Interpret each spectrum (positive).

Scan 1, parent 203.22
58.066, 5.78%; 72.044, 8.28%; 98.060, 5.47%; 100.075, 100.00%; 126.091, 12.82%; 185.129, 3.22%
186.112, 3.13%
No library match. No confident formula. Retention 10.5 min.

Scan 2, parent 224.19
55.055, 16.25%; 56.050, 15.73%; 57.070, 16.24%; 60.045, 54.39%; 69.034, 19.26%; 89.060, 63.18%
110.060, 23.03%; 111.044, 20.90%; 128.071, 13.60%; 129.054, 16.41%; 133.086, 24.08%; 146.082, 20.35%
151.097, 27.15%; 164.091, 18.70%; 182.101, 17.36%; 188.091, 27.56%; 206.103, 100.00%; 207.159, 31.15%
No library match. No confident formula. Retention 10.5 min.

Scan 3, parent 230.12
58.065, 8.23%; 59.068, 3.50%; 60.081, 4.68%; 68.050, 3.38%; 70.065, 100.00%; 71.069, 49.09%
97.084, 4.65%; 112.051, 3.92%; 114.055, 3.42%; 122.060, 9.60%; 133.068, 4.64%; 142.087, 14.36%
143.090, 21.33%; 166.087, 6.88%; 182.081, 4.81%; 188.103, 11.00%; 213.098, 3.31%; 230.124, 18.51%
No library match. No confident formula. By mass alone: 142.087 C7H12NO2+, 70.065 C4H8N+, 58.065 C3H8N+. Retention 10.5 min.

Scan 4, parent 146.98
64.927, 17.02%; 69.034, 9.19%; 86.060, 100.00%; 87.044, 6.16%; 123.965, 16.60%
Likely inorganic or metal-containing ion. A better scan would help confirm this. Estimated probability 0.78. Retention 10.4 min.

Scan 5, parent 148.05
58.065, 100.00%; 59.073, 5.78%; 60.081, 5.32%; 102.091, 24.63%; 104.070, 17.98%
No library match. No confident formula. Retention 10.5 min.

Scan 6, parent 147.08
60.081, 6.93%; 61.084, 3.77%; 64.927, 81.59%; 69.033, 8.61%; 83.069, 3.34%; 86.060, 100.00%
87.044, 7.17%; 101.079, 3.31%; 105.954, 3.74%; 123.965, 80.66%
Likely inorganic or metal-containing ion. Estimated probability 0.80. Retention 10.6 min.

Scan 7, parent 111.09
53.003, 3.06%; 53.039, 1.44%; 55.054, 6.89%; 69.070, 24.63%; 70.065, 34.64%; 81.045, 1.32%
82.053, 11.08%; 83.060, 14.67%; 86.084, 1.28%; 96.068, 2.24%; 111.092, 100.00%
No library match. No confident formula. By mass alone: 83.060 C4H7N2+, 70.065 C4H8N+, 69.070 C5H9+, 55.054 C4H7+. Retention 10.5 min.

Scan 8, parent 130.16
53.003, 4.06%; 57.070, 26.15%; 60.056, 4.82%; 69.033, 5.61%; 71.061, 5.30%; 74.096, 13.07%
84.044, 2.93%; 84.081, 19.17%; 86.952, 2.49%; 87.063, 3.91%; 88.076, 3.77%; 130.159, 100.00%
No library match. No confident formula. By mass alone: 74.096 C4H12N+, 57.070 C4H9+. Retention 10.5 min.

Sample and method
Species: Homo sapiens
Acquired on: Q Exactive
Material: urine
Smoking: NonSmoker
Method: pHILIC, Q Exactive, positive mode MS/MS
Clinical group: resistant hypertension patients
Extract: chloroform/methanol/water (1:3:1)
Title: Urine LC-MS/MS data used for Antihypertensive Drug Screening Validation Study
